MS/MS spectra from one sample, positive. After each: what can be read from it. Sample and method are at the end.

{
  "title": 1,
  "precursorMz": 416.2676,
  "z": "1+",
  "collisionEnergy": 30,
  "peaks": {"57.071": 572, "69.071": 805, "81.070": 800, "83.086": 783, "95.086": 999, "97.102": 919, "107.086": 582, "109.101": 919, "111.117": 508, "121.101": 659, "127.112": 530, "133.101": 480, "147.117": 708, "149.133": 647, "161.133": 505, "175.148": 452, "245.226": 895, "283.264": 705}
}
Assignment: Small ions: 161.133 C12H17+, 149.133 C11H17+, 147.117 C11H15+, 133.101 C10H13+, 127.112 C8H15O+, 121.101 C9H13+, 111.117 C8H15+, 109.101 C8H13+, 107.086 C8H11+, 97.102 C7H13+, 95.086 C7H11+, 83.086 C6H11+, 81.070 C6H9+, 69.071 C5H9+. Tentative formulas, best first: C20H39N3O4P+ (95% of fragment height). RT 693 s.

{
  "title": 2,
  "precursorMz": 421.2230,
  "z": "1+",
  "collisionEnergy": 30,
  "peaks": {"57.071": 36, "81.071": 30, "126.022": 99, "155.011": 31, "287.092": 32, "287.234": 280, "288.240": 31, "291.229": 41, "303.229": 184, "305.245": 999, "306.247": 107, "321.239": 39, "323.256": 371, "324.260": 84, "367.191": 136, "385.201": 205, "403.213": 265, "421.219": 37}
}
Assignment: Unassigned. RT 693 s.

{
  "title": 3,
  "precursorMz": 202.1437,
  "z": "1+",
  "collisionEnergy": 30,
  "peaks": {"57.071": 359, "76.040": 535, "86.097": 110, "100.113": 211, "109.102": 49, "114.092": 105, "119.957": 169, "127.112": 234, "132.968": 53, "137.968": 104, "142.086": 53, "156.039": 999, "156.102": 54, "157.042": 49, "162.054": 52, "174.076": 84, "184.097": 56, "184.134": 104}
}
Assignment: C10H20NO3+; most likely C10H19NO3 as [M+H]+. No structure assigned. The spectrum may be mixed. RT 694 s.
Peaks:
57.071: C4H9+
76.040: C2H6NO2+
86.097: C5H12N+
100.113: C6H14N+
109.102: C8H13+ loss of C2H7NO3
114.092: C6H12NO+ loss of C4H8O2
127.112: C8H15O+ loss of C2H5NO2
142.086: C7H12NO2+ loss of C3H8O
156.102: C8H14NO2+ loss of C2H6O
184.134: C10H18NO2+ loss of H2O

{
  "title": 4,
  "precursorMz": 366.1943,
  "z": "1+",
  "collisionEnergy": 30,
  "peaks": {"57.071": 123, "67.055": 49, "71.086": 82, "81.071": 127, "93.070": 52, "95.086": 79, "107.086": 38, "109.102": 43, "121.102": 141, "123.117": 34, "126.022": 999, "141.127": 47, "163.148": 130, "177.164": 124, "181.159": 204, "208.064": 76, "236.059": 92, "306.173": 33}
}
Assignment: Best ion formula, uncertain: C16H32NO6S+. RT 695 s.
Peaks:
57.071: C4H9+
67.055: C5H7+
71.086: C5H11+
81.071: C6H9+
93.070: C7H9+
95.086: C7H11+
109.102: C8H13+
121.102: C9H13+
126.022: C2H8NO3S+
141.127: C9H17O+
163.148: C12H19+
177.164: C13H21+
181.159: C12H21O+
208.064: C7H14NO4S+
236.059: C8H14NO5S+

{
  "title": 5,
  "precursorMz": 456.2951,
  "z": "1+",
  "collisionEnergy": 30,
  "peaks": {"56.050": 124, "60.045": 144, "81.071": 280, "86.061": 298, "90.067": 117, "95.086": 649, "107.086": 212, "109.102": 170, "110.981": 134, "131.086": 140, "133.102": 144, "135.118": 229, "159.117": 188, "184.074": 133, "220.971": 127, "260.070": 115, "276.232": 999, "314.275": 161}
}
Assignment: Best ion formula, uncertain: C24H42NO7+. RT 695 s.
Peaks:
81.071: C6H9+
95.086: C7H11+
107.086: C8H11+
109.102: C8H13+
131.086: C10H11+
133.102: C10H13+
135.118: C10H15+
159.117: C12H15+
184.074: C9H12O4+•
276.232: C18H30NO+

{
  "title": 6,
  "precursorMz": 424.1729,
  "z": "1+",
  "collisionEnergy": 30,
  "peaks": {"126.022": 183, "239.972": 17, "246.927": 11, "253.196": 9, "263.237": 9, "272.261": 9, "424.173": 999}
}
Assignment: Composition C22H27NNaO6+; not identified further. This ion alone may not settle the call. RT 696 s.

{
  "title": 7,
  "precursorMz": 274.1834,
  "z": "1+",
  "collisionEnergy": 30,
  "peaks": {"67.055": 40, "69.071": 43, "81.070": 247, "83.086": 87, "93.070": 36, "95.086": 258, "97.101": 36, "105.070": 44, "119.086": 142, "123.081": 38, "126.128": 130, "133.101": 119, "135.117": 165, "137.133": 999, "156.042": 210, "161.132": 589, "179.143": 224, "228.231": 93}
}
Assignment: Best ion formula, uncertain: C14H28NO2S+. RT 698 s.
Peaks:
69.071: C5H9+
81.070: C6H9+
83.086: C6H11+
95.086: C7H11+
105.070: C8H9+
119.086: C9H11+
126.128: C8H16N+
133.101: C10H13+
135.117: C10H15+
137.133: C10H17+
161.132: C12H17+
179.143: C12H19O+ loss of C2H9NOS

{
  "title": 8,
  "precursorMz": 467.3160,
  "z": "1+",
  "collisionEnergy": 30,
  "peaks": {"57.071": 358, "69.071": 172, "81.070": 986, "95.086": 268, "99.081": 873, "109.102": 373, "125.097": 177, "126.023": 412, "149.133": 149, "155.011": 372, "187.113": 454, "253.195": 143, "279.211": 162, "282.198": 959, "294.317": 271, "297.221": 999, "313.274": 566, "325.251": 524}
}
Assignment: Best ion formula, uncertain: C30H43O4+. This ion alone may not settle the call. RT 702 s.
Peaks:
57.071: C4H9+
69.071: C5H9+
81.070: C6H9+
95.086: C7H11+
99.081: C6H11O+
109.102: C8H13+
125.097: C8H13O+
149.133: C11H17+
187.113: C13H15O+
253.195: C19H25+
279.211: C21H27+
282.198: C20H26O+•
313.274: C19H37O3+

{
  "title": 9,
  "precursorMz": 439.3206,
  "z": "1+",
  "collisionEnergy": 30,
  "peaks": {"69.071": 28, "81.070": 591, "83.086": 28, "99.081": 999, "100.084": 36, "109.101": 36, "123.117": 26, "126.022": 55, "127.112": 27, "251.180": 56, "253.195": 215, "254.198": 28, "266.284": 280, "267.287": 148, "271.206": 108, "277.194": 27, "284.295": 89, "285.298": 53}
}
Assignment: Best ion formula, uncertain: C29H43O3+. RT 708 s.
Peaks:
81.070: C6H9+
99.081: C6H11O+
251.180: C19H23+
253.195: C19H25+
271.206: C19H27O+

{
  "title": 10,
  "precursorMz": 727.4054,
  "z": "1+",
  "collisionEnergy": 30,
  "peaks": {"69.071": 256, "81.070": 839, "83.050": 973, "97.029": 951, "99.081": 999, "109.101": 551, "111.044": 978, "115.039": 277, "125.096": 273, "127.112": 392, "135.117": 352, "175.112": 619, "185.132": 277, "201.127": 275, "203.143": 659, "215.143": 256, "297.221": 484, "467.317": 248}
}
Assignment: Tentative formulas, best first: C41H59O11+ (91% of fragment height). Top candidate: [M+H]+ of C41H58O11. Assuming C41H59O11+: fragments: 467.317 C30H43O4+, 215.143 C15H19O+, 203.143 C14H19O+, 201.127 C14H17O+, 185.132 C14H17+, 175.112 C12H15O+, 135.117 C10H15+, 127.112 C8H15O+, 125.096 C8H13O+, 115.039 C5H7O3+, 111.044 C6H7O2+, 109.101 C8H13+, 99.081 C6H11O+, 97.029 C5H5O2+, 83.050 C5H7O+, 81.070 C6H9+, 69.071 C5H9+. RT 708 s.

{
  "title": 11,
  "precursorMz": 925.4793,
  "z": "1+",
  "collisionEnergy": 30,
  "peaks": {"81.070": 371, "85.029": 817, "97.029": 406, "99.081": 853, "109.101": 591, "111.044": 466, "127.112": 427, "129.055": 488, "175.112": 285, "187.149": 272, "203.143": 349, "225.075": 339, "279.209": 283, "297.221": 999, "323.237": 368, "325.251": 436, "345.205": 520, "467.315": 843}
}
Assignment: Small ions: 129.055 C6H9O3+, 127.112 C8H15O+, 111.044 C6H7O2+, 109.101 C8H13+, 99.081 C6H11O+, 97.029 C5H5O2+, 85.029 C4H5O2+, 81.070 C6H9+. RT 709 s.

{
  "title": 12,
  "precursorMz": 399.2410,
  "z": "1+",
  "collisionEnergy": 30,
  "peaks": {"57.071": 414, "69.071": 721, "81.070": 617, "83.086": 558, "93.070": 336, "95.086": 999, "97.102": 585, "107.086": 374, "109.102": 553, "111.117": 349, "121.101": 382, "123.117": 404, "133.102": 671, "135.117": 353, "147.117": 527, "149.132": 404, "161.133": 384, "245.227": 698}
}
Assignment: Small ions: 161.133 C12H17+, 149.132 C11H17+, 147.117 C11H15+, 135.117 C10H15+, 133.102 C10H13+, 123.117 C9H15+, 121.101 C9H13+, 111.117 C8H15+, 109.102 C8H13+, 107.086 C8H11+, 97.102 C7H13+, 95.086 C7H11+, 93.070 C7H9+, 83.086 C6H11+, 81.070 C6H9+, 69.071 C5H9+. RT 710 s.

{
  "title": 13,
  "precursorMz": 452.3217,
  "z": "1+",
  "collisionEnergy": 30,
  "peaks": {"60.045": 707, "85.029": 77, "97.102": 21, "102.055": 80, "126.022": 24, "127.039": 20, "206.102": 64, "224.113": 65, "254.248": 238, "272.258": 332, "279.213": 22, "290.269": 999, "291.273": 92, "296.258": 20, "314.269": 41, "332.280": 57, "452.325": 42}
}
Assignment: Tentatively the lipid HexSPB 16:0;O3 (C22H45NO8, [M+H]+). RT 710 s.
Peaks:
60.045: C2H6NO+
85.029: C4H5O2+
102.055: C4H8NO2+
206.102: C8H16NO5+
224.113: C8H18NO6+
254.248: C16H32NO+
272.258: C16H34NO2+
290.269: C16H36NO3+
314.269: C18H36NO3+
332.280: C18H38NO4+
452.325: precursor

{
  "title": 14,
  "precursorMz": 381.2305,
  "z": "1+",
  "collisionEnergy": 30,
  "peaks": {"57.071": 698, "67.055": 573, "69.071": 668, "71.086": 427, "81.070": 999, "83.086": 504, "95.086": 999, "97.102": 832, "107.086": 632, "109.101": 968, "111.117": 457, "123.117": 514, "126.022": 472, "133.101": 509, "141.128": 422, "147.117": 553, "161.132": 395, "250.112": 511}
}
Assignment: Small ions: 161.132 C12H17+, 147.117 C11H15+, 141.128 C9H17O+, 133.101 C10H13+, 123.117 C9H15+, 111.117 C8H15+, 109.101 C8H13+, 107.086 C8H11+, 97.102 C7H13+, 95.086 C7H11+, 83.086 C6H11+, 81.070 C6H9+, 71.086 C5H11+, 69.071 C5H9+, 67.055 C5H7+. Tentative formulas, best first: C18H37O6S+ (81% of fragment height). RT 710 s.

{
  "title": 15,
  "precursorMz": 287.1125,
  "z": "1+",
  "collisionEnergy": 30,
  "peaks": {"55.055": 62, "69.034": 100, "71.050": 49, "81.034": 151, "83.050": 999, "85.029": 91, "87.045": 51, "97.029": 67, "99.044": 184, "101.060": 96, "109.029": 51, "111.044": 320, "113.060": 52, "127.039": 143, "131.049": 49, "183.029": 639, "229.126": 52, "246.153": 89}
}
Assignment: Tentative formulas, best first: C13H19O7+ (86% of fragment height). Top candidate: [M+H]+ of C13H18O7. Assuming C13H19O7+: peaks explained: 183.029 C8H7O5+, 131.049 C9H7O+, 127.039 C6H7O3+, 113.060 C6H9O2+, 111.044 C6H7O2+, 109.029 C6H5O2+, 101.060 C5H9O2+, 99.044 C5H7O2+, 97.029 C5H5O2+, 87.045 C4H7O2+, 85.029 C4H5O2+, 83.050 C5H7O+, 81.034 C5H5O+, 71.050 C4H7O+, 69.034 C4H5O+, 55.055 C4H7+. RT 712 s.

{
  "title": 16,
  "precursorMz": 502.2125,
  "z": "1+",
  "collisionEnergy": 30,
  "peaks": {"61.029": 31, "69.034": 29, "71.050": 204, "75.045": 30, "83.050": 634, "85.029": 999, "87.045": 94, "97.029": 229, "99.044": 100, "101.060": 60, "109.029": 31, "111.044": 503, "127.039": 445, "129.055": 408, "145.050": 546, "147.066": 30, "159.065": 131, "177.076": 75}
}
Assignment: Best ion formula, uncertain: C19H36NO14+. Class: Organooxygen compounds. RT 712 s.
Peaks:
71.050: C4H7O+
83.050: C5H7O+
85.029: C4H5O2+
87.045: C4H7O2+
97.029: C5H5O2+
99.044: C5H7O2+
101.060: C5H9O2+
111.044: C6H7O2+
127.039: C6H7O3+
129.055: C6H9O3+
145.050: C6H9O4+
159.065: C7H11O4+
177.076: C7H13O5+

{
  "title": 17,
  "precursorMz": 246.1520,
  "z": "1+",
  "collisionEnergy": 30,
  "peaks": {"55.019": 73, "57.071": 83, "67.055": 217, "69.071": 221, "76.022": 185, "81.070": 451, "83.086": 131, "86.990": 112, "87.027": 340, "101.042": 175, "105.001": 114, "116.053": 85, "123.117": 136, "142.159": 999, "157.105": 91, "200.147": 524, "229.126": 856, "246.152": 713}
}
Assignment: [M+H]+ of C12H23NO2S, probably 2-octyl-1,3-thiazolidine-4-carboxylic acid, CCCCCCCCC1NC(C(=O)O)CS1. Class: Carboxylic acids and derivatives. RT 713 s.
Ranked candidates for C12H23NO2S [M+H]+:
70% 2-octyl-1,3-thiazolidine-4-carboxylic acid, CCCCCCCCC1NC(C(=O)O)CS1
30% other
Peaks:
55.019: C3H3O+
57.071: C4H9+ from *CCCC
67.055: C5H7+
69.071: C5H9+
76.022: C2H6NS+
81.070: C6H9+
83.086: C6H11+
86.990: C3H3OS+
87.027: C4H7S+
101.042: C5H9S+
105.001: C3H5O2S+
116.053: C5H10NS+
123.117: C9H15+
142.159: C9H20N+
157.105: C9H17S+ loss of C3H7NO2
200.147: C11H22NS+ loss of CH2O2
229.126: C12H21O2S+ loss of NH3
246.152: precursor

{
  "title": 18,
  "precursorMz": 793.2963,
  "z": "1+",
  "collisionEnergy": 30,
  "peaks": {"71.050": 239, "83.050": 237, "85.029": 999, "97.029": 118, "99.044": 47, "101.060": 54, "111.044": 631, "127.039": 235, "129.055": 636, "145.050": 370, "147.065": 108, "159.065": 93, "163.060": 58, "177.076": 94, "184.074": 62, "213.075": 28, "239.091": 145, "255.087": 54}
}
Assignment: Small ions: 129.055 C6H9O3+, 127.039 C6H7O3+, 111.044 C6H7O2+, 101.060 C5H9O2+, 97.029 C5H5O2+, 85.029 C4H5O2+, 83.050 C5H7O+, 71.050 C4H7O+. RT 713 s.

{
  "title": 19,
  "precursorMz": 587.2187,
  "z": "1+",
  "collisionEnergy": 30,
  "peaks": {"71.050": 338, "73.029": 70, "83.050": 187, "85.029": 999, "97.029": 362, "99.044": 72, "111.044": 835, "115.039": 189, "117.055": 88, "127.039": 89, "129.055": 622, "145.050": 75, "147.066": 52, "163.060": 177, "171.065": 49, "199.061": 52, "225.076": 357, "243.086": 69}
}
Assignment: Best ion formula, uncertain: C23H39O17+. RT 715 s.
Peaks:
71.050: C4H7O+
73.029: C3H5O2+
83.050: C5H7O+
85.029: C4H5O2+
97.029: C5H5O2+
99.044: C5H7O2+
111.044: C6H7O2+
115.039: C5H7O3+
117.055: C5H9O3+
127.039: C6H7O3+
129.055: C6H9O3+
145.050: C6H9O4+
147.066: C6H11O4+
163.060: C6H11O5+
171.065: C8H11O4+
199.061: C9H11O5+
225.076: C11H13O5+

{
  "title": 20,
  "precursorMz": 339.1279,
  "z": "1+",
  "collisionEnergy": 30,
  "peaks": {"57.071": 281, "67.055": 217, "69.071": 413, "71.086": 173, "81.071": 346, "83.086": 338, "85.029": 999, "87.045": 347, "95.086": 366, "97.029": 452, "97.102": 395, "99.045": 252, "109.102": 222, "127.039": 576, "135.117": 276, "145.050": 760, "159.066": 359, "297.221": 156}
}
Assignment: Best ion formula, uncertain: C13H23O10+. RT 715 s.
Peaks:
57.071: C4H9+
67.055: C5H7+
69.071: C5H9+
71.086: C5H11+
81.071: C6H9+
83.086: C6H11+
85.029: C4H5O2+
87.045: C4H7O2+
95.086: C7H11+
97.029: C5H5O2+
97.102: C7H13+
99.045: C5H7O2+
109.102: C8H13+
127.039: C6H7O3+
135.117: C10H15+
145.050: C6H9O4+
159.066: C7H11O4+

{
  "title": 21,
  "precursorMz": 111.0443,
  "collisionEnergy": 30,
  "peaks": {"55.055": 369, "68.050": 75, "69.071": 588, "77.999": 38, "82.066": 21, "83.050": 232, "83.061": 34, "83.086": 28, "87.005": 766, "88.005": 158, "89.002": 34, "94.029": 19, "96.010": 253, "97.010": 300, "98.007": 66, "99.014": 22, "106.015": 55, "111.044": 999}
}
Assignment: Best ion formula, uncertain: C6H7O2+. This spectrum alone may not be enough to confirm it. Much of the strong signal is not assigned to this ion. The spectrum may be mixed. RT 715 s.

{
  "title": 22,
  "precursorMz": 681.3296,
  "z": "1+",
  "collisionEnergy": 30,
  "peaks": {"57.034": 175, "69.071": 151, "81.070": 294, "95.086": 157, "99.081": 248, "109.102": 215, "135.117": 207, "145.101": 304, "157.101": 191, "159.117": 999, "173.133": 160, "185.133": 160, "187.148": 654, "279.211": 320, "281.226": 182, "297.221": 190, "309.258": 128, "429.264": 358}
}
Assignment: Tentative formulas, best first: C29H54NaO16+ (96% of fragment height); C35H53O11S+ (91% of fragment height). Top candidate: [M+Na]+ of C29H54O16. Assuming C29H54NaO16+: peaks explained: 429.264 C26H37O5+, 309.258 C23H33+, 281.226 C21H29+, 279.211 C21H27+, 187.148 C14H19+, 185.133 C14H17+, 173.133 C13H17+, 159.117 C12H15+, 157.101 C12H13+, 145.101 C11H13+, 135.117 C10H15+, 109.102 C8H13+, 99.081 C6H11O+, 95.086 C7H11+, 81.070 C6H9+, 69.071 C5H9+, 57.034 C3H5O+. RT 716 s.

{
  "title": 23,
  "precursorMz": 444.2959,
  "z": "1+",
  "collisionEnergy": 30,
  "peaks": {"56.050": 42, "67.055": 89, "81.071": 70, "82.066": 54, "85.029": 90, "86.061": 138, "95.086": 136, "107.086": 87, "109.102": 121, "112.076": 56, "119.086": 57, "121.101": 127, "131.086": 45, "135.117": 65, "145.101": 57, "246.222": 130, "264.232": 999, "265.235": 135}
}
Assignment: Tentative formulas, best first: C23H42NO7+ (88% of fragment height); C24H46NO2S2+ (88% of fragment height). Assuming C23H42NO7+: fragments: 264.232 C17H30NO+, 246.222 C17H28N+, 145.101 C11H13+, 135.117 C10H15+, 131.086 C10H11+, 121.101 C9H13+, 119.086 C9H11+, 109.102 C8H13+, 107.086 C8H11+, 95.086 C7H11+, 85.029 C4H5O2+, 81.071 C6H9+, 67.055 C5H7+. RT 716 s.

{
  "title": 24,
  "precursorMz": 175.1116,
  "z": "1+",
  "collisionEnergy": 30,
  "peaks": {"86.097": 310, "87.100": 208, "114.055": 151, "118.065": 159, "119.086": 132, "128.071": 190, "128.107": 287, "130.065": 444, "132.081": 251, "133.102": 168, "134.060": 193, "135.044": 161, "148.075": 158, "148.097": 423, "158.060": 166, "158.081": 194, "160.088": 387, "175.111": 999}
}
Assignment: Neutral losses: C2H2O to 133.102. Small ions: 133.102 C10H13+, 132.081 C9H10N+, 130.065 C9H8N+, 119.086 C9H11+, 118.065 C8H8N+. Commonly read as 130.065 (indole methylene), though other structures fit. RT 716 s.

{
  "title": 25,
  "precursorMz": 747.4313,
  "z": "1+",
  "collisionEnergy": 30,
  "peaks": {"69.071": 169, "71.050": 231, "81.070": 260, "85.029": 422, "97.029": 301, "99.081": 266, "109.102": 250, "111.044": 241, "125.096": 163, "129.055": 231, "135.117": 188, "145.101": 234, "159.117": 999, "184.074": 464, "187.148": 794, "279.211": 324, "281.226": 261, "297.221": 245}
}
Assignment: Tentative formulas, best first: C41H63O12+ (100% of fragment height). Top candidate: [M+H]+ of C41H62O12. Assuming C41H63O12+: peaks explained: 297.221 C21H29O+, 281.226 C21H29+, 279.211 C21H27+, 187.148 C14H19+, 159.117 C12H15+, 145.101 C11H13+, 135.117 C10H15+, 129.055 C6H9O3+, 125.096 C8H13O+, 111.044 C6H7O2+, 109.102 C8H13+, 99.081 C6H11O+, 97.029 C5H5O2+, 85.029 C4H5O2+, 81.070 C6H9+, 71.050 C4H7O+, 69.071 C5H9+. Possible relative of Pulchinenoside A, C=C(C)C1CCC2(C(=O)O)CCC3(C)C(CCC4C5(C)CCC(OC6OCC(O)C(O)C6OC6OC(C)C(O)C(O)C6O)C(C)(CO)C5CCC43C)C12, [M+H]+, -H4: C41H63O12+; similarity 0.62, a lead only. RT 716 s.

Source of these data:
Organism: Mus musculus
Acquired on: Thermo Q Exactive Orbitrap
Study design: Mice underwent unilateral renal ischemia-reperfusion (UIR) or sham surgery, then received FG4592 or vehicle daily for 18 days. Kidney metabolomes at day 21 were compared to study the AKI to CKD transition and the effect of FG4592.
This injection: method: positive mode; time: day 21 after surgery; treatment: sham surgery; strain: C57BL/6; material: kidney
Data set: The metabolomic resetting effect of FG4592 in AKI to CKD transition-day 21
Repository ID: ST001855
